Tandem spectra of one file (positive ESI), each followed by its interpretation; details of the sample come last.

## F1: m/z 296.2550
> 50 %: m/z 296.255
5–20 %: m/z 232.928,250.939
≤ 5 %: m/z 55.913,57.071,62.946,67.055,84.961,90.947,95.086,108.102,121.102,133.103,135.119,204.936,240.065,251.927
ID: Ion formula probably C16H35NNaO2+. Another ion of the same compound would help confirm this. RT = 168 s

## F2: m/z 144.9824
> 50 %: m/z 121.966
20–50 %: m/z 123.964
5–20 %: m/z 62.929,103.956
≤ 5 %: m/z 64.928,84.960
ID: Reads as inorganic or metal-containing ion. RT = 169 s

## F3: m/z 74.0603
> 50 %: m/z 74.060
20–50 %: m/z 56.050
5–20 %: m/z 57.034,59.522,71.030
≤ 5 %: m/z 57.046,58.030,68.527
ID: C3H8NO+; most likely C3H7NO as [M+H]+. No structure assigned. RT = 169 s.
Ranked candidates for C3H7NO [M+H]+: Aminoacetone, CC(=O)CN: 0.42; Acetone oxime, CC(C)=NO: 0.06; N-Methylacetamide, CNC(C)=O: 0.03; 3-Aminopropanal, NCCC=O: 0.03; other: 0.46

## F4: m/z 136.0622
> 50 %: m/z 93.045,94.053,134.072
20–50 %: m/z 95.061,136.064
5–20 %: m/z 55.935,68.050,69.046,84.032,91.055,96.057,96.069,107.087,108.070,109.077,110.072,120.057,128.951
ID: Ion formula probably C5H6N5+. A better scan would help confirm this. RT = 170 s

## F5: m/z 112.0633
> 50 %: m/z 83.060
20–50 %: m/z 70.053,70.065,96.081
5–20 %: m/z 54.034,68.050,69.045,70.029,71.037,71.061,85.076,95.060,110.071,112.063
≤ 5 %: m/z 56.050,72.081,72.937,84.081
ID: Mass differences fit C2H2O to 70.053. Fragments with one fitting formula: 95.060 C5H7N2+, 83.060 C4H7N2+, 71.061 C3H7N2+, 70.065 C4H8N+, 54.034 C3H4N+. Commonly read as 70.065 (proline immonium), though other structures fit. RT = 172 s

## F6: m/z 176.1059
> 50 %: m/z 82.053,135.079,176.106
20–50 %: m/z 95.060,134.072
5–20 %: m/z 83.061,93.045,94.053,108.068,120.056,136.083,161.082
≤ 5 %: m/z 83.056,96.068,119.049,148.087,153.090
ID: Unknown. RT = 173 s

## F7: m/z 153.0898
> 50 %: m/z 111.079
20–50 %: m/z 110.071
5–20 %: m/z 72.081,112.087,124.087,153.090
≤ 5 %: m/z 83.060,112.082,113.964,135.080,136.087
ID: Mass differences fit C2H2O to 111.079. Fragments with one fitting formula: 72.081 C4H10N+. RT = 173 s

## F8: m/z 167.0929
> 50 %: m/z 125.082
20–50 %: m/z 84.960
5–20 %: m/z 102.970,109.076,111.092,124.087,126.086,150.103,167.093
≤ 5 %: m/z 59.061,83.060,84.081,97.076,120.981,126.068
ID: C7H11N4O+; most likely C7H10N4O as [M+H]+. No structure assigned. Class: Organonitrogen compounds. RT = 174 s.
Ranked candidates for C7H10N4O [M+H]+: CC(=O)Nc1nc(C)nc(C)n1 (in silico): 0.09; CC(=O)Nc1nnc(C)c(C)n1 (in silico): 0.05; N-(4-amino-2-methylpyrimidin-5-yl)acetamide, CC(=O)Nc1cnc(C)nc1N: 0.04; other: 0.82

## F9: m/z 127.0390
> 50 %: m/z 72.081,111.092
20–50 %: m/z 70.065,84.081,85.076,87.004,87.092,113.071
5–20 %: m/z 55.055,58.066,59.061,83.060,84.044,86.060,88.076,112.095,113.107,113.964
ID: Fragments with one fitting formula: 55.055 C4H7+. RT = 176 s

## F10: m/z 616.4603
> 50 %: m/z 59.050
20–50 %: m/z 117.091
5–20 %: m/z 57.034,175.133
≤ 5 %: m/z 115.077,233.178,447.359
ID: [M+NH4]+ of C30H62O11, probably PPG (10), CC(O)COC(C)COC(C)COC(C)COC(C)COC(C)COC(C)COC(C)COC(C)COC(C)CO. Class: Organooxygen compounds. RT = 176 s.
Ranked candidates for C30H62O11 [M+NH4]+: PPG (10), CC(O)COC(C)COC(C)COC(C)COC(C)COC(C)COC(C)COC(C)COC(C)COC(C)CO: 0.81; CC(O)COC(C)COC(C)COC(C)COC(C)COCC(C)OCC(C)OCC(C)OCC(C)OCC(C)O: 0.06; other: 0.13

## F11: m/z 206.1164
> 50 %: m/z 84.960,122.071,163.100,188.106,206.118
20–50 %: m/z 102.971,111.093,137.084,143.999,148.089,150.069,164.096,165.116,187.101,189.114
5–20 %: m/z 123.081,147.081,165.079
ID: Mass differences fit H2O to 188.106. Fragments with one fitting formula: 123.081 C8H11O+. RT = 178 s

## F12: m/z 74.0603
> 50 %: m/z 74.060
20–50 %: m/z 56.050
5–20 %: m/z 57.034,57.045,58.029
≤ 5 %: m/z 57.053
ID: C3H8NO+; most likely C3H7NO as [M+H]+. No structure assigned. RT = 180 s.
Ranked candidates for C3H7NO [M+H]+: Aminoacetone, CC(=O)CN: 0.24; Acetone oxime, CC(C)=NO: 0.06; N-Methylacetamide, CNC(C)=O: 0.03; 3-Aminopropanal, NCCC=O: 0.03; other: 0.64

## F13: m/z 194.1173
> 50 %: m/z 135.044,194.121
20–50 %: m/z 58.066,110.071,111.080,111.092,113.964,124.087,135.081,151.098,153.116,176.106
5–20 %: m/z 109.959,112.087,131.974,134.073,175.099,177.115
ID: Mass differences fit H2O to 176.106, C3H9N to 135.044. Fragments with one fitting formula: 135.081 C9H11O+, 58.066 C3H8N+. RT = 180 s

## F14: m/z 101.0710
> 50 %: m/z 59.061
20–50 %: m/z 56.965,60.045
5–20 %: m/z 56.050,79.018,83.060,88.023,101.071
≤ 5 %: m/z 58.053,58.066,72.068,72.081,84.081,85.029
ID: C4H9N2O+; most likely C4H8N2O as [M+H]+. No structure assigned. RT = 182 s.
Ranked candidates for C4H8N2O [M+H]+: N-(1-aminoethenyl)acetamide, C=C(N)NC(C)=O: 0.09; N-(methyliminomethyl)acetamide, CN=CNC(C)=O: 0.07; other: 0.84

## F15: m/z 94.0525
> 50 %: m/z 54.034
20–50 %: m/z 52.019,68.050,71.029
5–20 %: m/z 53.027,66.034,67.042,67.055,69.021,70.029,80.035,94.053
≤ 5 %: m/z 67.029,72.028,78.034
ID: Fragments with one fitting formula: 66.034 C4H4N+, 54.034 C3H4N+, 52.019 C3H2N+. RT = 183 s

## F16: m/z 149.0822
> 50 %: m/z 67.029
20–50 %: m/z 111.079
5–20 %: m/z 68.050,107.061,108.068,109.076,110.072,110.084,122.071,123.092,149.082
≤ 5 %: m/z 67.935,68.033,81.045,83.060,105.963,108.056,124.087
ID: C7H9N4+; most likely C7H8N4 as [M+H]+. No structure assigned. RT = 184 s.
Ranked candidates for C7H8N4 [M+H]+: (2,6-dimethylpyrimidin-4-yl)cyanamide, Cc1cc(NC#N)nc(C)n1: 0.40; (4,6-Dimethylpyrimidin-2-yl)cyanamide, Cc1cc(C)nc(NC#N)n1: 0.14; 5,7-dimethyl-[1,2,4]triazolo[1,5-a]pyrimidine, Cc1cc(C)n2ncnc2n1: 0.10; other: 0.36

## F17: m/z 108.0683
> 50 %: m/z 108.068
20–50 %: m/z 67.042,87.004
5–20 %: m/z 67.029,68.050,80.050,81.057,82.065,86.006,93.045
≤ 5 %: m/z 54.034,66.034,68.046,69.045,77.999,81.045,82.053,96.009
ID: Mass differences fit HCN to 81.057. Fragments with one fitting formula: 93.045 C5H5N2+, 80.050 C5H6N+, 69.045 C3H5N2+, 68.050 C4H6N+, 67.029 C3H3N2+. RT = 185 s

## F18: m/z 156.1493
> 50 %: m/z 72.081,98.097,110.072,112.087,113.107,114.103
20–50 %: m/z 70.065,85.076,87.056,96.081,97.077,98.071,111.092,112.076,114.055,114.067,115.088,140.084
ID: Ion formula probably C8H18N3+. RT = 186 s

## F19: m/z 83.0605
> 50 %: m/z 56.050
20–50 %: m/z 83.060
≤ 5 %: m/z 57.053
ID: C4H7N2+; most likely C4H6N2 as [M+H]+. No structure assigned. RT = 188 s.
Ranked candidates for C4H6N2 [M+H]+: Fomepizole, Cc1cn[nH]c1: 0.39; 4-methylimidazole, Cc1cnc[nH]1: 0.09; other: 0.52

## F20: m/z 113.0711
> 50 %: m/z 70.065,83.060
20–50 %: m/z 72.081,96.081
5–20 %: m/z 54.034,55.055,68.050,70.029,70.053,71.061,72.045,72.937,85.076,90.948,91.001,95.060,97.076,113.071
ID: C5H9N2O+; most likely C5H8N2O as [M+H]+. No structure assigned. RT = 188 s

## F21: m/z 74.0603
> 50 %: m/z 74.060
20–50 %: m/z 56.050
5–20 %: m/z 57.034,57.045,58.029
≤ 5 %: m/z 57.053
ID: C3H8NO+; most likely C3H7NO as [M+H]+. No structure assigned. RT = 190 s.
Ranked candidates for C3H7NO [M+H]+: Aminoacetone, CC(=O)CN: 0.42; Acetone oxime, CC(C)=NO: 0.06; N-Methylacetamide, CNC(C)=O: 0.03; 3-Aminopropanal, NCCC=O: 0.03; other: 0.46

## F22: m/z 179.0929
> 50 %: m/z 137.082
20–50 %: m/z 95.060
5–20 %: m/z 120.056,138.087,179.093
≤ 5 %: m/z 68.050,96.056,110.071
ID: C8H11N4O+; most likely C8H10N4O as [M+H]+. No structure assigned. RT = 194 s

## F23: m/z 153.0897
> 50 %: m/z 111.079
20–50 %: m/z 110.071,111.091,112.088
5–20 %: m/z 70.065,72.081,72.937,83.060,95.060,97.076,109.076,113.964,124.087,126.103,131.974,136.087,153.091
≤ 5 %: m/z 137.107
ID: Mass differences fit C2H2O to 111.079. Fragments with one fitting formula: 111.091 C6H11N2+, 109.076 C6H9N2+, 97.076 C5H9N2+, 95.060 C5H7N2+, 72.081 C4H10N+. RT = 194 s

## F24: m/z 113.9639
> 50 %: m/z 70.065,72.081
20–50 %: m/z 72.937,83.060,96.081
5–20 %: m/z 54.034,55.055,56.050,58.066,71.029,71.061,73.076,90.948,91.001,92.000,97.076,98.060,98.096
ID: No annotation. RT = 195 s

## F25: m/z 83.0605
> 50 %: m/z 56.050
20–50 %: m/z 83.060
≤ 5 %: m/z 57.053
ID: C4H7N2+; most likely C4H6N2 as [M+H]+. No structure assigned. RT = 198 s.
Ranked candidates for C4H6N2 [M+H]+: Fomepizole, Cc1cn[nH]c1: 0.39; 4-methylimidazole, Cc1cnc[nH]1: 0.09; other: 0.52

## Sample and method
MS platform: Q-Exactive
Method: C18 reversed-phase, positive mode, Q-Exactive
Run type: blank
Project: Mouse Blood Metabolites
